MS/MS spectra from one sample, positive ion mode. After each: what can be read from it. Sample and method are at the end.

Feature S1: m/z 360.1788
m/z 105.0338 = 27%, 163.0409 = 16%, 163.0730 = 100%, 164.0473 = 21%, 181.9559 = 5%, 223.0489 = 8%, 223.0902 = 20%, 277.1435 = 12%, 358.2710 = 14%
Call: Ion formula C20H26NO5+; adduct and structure open. A better scan would help confirm this. Some main peaks are unassigned, so the spectrum may be mixed. Retention time: 8.2 min.

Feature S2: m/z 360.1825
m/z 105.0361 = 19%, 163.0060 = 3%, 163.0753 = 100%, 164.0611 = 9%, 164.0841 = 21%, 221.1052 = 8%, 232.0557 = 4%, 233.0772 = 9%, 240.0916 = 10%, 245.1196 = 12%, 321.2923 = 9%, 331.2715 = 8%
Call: Tentatively Di(propylene glycol) dibenzoate, CC(COCC(C)OC(=O)c1ccccc1)OC(=O)c1ccccc1 (C20H22O5, [M+NH4]+). Likely class: Benzene and substituted derivatives. Estimated probability 0.60. Retention time: 7.5 min.
Ranked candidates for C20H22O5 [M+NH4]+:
  Di(propylene glycol) dibenzoate, CC(COCC(C)OC(=O)c1ccccc1)OC(=O)c1ccccc1 (60%)
  2-(2-benzoyloxypropoxy)propyl benzoate, CC(COC(=O)c1ccccc1)OCC(C)OC(=O)c1ccccc1 (14%)
  2-(1-benzoyloxypropan-2-yloxy)propyl benzoate, CC(COC(=O)c1ccccc1)OC(C)COC(=O)c1ccccc1 (6%)
  3-(3-benzoyloxypropoxy)propyl benzoate, O=C(OCCCOCCCOC(=O)c1ccccc1)c1ccccc1 (4%)
  something else (16%)
Peaks:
  163.0753 C10H11O2+

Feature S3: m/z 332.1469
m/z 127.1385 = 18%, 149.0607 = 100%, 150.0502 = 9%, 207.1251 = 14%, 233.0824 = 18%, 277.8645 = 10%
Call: Ion formula C18H22NO5+; adduct and structure open. A better scan would help confirm this. Estimated probability 0.96. Retention time: 8.2 min.
Ranked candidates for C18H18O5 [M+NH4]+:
  Diethylene glycol dibenzoate, O=C(OCCOCCOC(=O)c1ccccc1)c1ccccc1 (30%)
  something else (70%)
Peaks:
  233.0824 C13H13O4+ (C5H9NO lost)
  149.0607 C9H9O2+

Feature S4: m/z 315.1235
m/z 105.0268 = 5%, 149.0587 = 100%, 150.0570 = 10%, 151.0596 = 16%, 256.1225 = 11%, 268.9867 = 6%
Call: Tentatively Diethylene glycol dibenzoate, O=C(OCCOCCOC(=O)c1ccccc1)c1ccccc1 (C18H18O5, [M+H]+). A better scan would help confirm this. Estimated probability 0.60. Retention time: 8.8 min.
Ranked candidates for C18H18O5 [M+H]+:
  Diethylene glycol dibenzoate, O=C(OCCOCCOC(=O)c1ccccc1)c1ccccc1 (60%)
  something else (40%)
Peaks:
  151.0596 C5H11O5+
  149.0587 C9H9O2+

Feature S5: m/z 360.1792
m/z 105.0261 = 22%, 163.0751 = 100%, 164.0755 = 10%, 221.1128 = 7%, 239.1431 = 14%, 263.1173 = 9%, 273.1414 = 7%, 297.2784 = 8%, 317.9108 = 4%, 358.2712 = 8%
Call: [M+NH4]+ of C20H22O5; probably Di(propylene glycol) dibenzoate, CC(COCC(C)OC(=O)c1ccccc1)OC(=O)c1ccccc1 or a near isomer. Likely class: Benzene and substituted derivatives. Estimated probability 0.74. Retention time: 8.3 min.
Ranked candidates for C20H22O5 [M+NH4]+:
  Di(propylene glycol) dibenzoate, CC(COCC(C)OC(=O)c1ccccc1)OC(=O)c1ccccc1 (49%)
  2-(2-benzoyloxypropoxy)propyl benzoate, CC(COC(=O)c1ccccc1)OCC(C)OC(=O)c1ccccc1 (19%)
  2-(1-benzoyloxypropan-2-yloxy)propyl benzoate, CC(COC(=O)c1ccccc1)OC(C)COC(=O)c1ccccc1 (9%)
  3-(3-benzoyloxypropoxy)propyl benzoate, O=C(OCCCOCCCOC(=O)c1ccccc1)c1ccccc1 (6%)
  something else (17%)
Peaks:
  239.1431 C17H19O+
  163.0751 C10H11O2+

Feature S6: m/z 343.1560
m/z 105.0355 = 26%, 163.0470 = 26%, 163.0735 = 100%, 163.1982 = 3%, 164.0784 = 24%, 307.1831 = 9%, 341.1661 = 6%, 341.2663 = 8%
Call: Ion formula probably C20H23O5+. A better scan would help confirm this. Some main peaks are unassigned, so the spectrum may be mixed. Retention time: 8.2 min.

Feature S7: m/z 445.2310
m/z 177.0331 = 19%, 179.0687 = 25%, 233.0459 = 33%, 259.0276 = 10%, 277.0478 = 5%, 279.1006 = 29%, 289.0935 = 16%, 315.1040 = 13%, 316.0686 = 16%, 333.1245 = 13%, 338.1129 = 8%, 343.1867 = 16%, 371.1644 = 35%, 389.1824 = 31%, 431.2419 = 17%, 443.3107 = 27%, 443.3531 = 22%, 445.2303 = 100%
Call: Formula candidates: C24H33N2O6+, score 0.15. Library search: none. Retention time: 8.3 min.

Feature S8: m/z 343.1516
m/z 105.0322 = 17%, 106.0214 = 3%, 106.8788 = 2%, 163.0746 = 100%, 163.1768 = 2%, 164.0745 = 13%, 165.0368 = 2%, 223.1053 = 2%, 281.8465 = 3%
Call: Tentatively Di(propylene glycol) dibenzoate, CC(COCC(C)OC(=O)c1ccccc1)OC(=O)c1ccccc1 (C20H22O5, [M+H]+). A better scan would help confirm this. Estimated probability 0.65. Retention time: 7.6 min.
Ranked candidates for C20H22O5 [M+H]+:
  Di(propylene glycol) dibenzoate, CC(COCC(C)OC(=O)c1ccccc1)OC(=O)c1ccccc1 (65%)
  3-(3-benzoyloxypropoxy)propyl benzoate, O=C(OCCCOCCCOC(=O)c1ccccc1)c1ccccc1 (8%)
  2-(2-benzoyloxypropoxy)propyl benzoate, CC(COC(=O)c1ccccc1)OCC(C)OC(=O)c1ccccc1 (7%)
  3-(2-benzoyloxypropoxy)propyl benzoate, CC(COCCCOC(=O)c1ccccc1)OC(=O)c1ccccc1 (3%)
  something else (17%)
Peaks:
  163.0746 C10H11O2+
  105.0322 C7H5O+

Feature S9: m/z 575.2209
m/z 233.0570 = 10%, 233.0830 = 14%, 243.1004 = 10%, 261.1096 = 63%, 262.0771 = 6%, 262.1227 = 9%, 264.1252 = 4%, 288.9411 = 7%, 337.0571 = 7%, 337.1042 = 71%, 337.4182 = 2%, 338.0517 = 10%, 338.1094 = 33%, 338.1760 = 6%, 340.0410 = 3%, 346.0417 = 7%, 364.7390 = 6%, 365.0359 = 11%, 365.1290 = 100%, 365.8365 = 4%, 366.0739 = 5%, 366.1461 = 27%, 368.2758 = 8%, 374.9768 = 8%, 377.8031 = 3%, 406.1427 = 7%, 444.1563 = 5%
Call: C31H36NaO9+; most likely C31H36O9 as [M+Na]+. No structure assigned. Estimated probability 0.76. Retention time: 7.7 min.
Peaks:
  337.0571 C15H13O9+
  233.0830 C13H13O4+
  233.0570 C14H10NaO2+

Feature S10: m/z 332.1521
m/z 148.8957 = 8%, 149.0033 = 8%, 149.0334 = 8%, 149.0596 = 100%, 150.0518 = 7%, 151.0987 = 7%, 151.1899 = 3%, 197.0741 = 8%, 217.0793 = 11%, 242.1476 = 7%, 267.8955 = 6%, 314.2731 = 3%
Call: Ion formula C18H22NO5+; adduct and structure open. A better scan would help confirm this. Estimated probability 0.93. Retention time: 7.6 min.
Peaks:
  149.0596 C9H9O2+

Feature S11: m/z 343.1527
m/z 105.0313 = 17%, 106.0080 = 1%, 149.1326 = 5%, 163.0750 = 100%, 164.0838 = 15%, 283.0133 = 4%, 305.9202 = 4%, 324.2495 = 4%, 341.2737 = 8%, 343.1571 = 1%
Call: Tentatively Di(propylene glycol) dibenzoate, CC(COCC(C)OC(=O)c1ccccc1)OC(=O)c1ccccc1 (C20H22O5, [M+H]+). Likely class: Benzene and substituted derivatives. Estimated probability 0.60. Retention time: 8.2 min.
Ranked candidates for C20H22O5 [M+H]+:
  Di(propylene glycol) dibenzoate, CC(COCC(C)OC(=O)c1ccccc1)OC(=O)c1ccccc1 (60%)
  2-(2-benzoyloxypropoxy)propyl benzoate, CC(COC(=O)c1ccccc1)OCC(C)OC(=O)c1ccccc1 (11%)
  3-(3-benzoyloxypropoxy)propyl benzoate, O=C(OCCCOCCCOC(=O)c1ccccc1)c1ccccc1 (10%)
  2-(1-benzoyloxypropan-2-yloxy)propyl benzoate, CC(COC(=O)c1ccccc1)OC(C)COC(=O)c1ccccc1 (9%)
  something else (10%)
Peaks:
  343.1571 C20H23O5+ (precursor)
  163.0750 C10H11O2+
  149.1326 C11H17+

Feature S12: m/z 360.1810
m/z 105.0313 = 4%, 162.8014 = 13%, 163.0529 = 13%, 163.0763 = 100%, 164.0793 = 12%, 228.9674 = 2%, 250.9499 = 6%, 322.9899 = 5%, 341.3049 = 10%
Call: Tentatively Di(propylene glycol) dibenzoate, CC(COCC(C)OC(=O)c1ccccc1)OC(=O)c1ccccc1 or a related isomer (C20H22O5, [M+NH4]+). A better scan would help confirm this. Estimated probability 0.60. Retention time: 8.2 min.
Ranked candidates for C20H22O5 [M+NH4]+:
  Di(propylene glycol) dibenzoate, CC(COCC(C)OC(=O)c1ccccc1)OC(=O)c1ccccc1 (26%)
  2-(2-benzoyloxypropoxy)propyl benzoate, CC(COC(=O)c1ccccc1)OCC(C)OC(=O)c1ccccc1 (9%)
  2-(1-benzoyloxypropan-2-yloxy)propyl benzoate, CC(COC(=O)c1ccccc1)OC(C)COC(=O)c1ccccc1 (8%)
  3-(3-benzoyloxypropoxy)propyl benzoate, O=C(OCCCOCCCOC(=O)c1ccccc1)c1ccccc1 (6%)
  something else (51%)
Peaks:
  163.0763 C10H11O2+
  163.0529 C13H7+

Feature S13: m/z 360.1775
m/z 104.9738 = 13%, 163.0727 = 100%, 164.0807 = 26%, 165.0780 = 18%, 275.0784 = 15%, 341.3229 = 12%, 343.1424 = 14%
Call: Ion formula C20H26NO5+; adduct and structure open. A better scan would help confirm this. Some main peaks are unassigned, so the spectrum may be mixed. Retention time: 7.5 min.

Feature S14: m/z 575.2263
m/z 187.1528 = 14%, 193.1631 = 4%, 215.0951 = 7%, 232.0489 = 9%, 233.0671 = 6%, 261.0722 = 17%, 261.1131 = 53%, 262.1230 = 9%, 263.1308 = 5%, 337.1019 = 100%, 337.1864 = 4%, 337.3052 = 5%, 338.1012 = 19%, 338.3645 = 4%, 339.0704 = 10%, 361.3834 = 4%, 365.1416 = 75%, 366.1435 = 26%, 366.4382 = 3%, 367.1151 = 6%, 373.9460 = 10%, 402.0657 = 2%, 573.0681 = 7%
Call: C31H36NaO9+; most likely C31H36O9 as [M+Na]+. No structure assigned. Estimated probability 0.76. Retention time: 8.9 min.
Peaks:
  365.1416 C22H21O5+
  337.1864 C15H29O8+
  337.1019 C18H18NaO5+
  263.1308 C15H19O4+
  261.1131 C15H17O4+
  233.0671 C9H13O7+

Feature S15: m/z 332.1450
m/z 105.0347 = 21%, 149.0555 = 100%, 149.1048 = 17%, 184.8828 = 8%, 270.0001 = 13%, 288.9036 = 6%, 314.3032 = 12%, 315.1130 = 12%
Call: Ion formula C18H22NO5+; adduct and structure open. A better scan would help confirm this. Some main peaks are unassigned, so the spectrum may be mixed. Retention time: 8.2 min.

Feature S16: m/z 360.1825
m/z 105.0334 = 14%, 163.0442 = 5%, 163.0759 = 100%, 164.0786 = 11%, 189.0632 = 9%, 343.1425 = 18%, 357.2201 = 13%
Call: Tentatively Di(propylene glycol) dibenzoate, CC(COCC(C)OC(=O)c1ccccc1)OC(=O)c1ccccc1 (C20H22O5, [M+NH4]+). Likely class: Benzene and substituted derivatives. Estimated probability 0.60. Retention time: 7.6 min.
Ranked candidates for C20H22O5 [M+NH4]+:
  Di(propylene glycol) dibenzoate, CC(COCC(C)OC(=O)c1ccccc1)OC(=O)c1ccccc1 (60%)
  2-(2-benzoyloxypropoxy)propyl benzoate, CC(COC(=O)c1ccccc1)OCC(C)OC(=O)c1ccccc1 (14%)
  2-(1-benzoyloxypropan-2-yloxy)propyl benzoate, CC(COC(=O)c1ccccc1)OC(C)COC(=O)c1ccccc1 (6%)
  3-(3-benzoyloxypropoxy)propyl benzoate, O=C(OCCCOCCCOC(=O)c1ccccc1)c1ccccc1 (4%)
  something else (16%)
Peaks:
  163.0759 C10H11O2+
  105.0334 C7H5O+

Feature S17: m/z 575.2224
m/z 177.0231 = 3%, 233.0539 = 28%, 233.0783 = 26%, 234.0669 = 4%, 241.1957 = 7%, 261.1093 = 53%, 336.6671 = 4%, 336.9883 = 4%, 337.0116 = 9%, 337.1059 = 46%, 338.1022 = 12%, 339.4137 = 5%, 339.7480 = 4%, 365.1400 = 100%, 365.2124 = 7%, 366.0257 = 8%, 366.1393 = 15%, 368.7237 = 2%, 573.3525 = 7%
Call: C31H36NaO9+; most likely C31H36O9 as [M+Na]+. No structure assigned. Estimated probability 0.77. Retention time: 8.3 min.
Peaks:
  261.1093 C13H18NaO4+
  241.1957 C18H25+
  233.0783 C11H14NaO4+

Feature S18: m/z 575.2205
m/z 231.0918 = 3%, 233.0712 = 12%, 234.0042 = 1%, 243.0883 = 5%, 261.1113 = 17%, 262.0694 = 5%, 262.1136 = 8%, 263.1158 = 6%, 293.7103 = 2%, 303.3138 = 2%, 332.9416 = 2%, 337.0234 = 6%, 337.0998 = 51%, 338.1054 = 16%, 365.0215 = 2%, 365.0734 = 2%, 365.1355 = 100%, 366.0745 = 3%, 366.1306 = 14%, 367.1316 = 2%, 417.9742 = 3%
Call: C31H36NaO9+; most likely C31H36O9 as [M+Na]+. No structure assigned. A better scan would help confirm this. Estimated probability 0.72. Retention time: 7.7 min.
Peaks:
  243.0883 C11H15O6+

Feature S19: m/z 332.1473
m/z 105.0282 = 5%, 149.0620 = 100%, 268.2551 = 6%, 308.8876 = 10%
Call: Ion formula C18H22NO5+; adduct and structure open. A better scan would help confirm this. Some main peaks are unassigned, so the spectrum may be mixed. Retention time: 8.7 min.

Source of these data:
Mass spectrometer: maXis
Study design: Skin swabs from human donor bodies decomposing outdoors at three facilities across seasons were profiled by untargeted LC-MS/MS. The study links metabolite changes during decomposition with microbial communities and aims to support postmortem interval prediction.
Run type: blank
Method: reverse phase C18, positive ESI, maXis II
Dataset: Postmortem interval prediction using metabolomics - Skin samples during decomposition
